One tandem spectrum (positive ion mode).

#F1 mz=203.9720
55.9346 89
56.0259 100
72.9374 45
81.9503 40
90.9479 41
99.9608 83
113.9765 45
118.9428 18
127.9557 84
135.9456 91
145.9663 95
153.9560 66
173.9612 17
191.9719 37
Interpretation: Likely inorganic or metal-containing ion. tR 4.2 min.

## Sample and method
Sample origin: Mus musculus
MS platform: Orbitrap ID-X
Preparation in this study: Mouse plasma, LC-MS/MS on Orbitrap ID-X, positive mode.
Method: positive mode, Orbitrap ID-X
Material: plasma
Dataset: Snake Metabolomics bothrops Daboia
Accession: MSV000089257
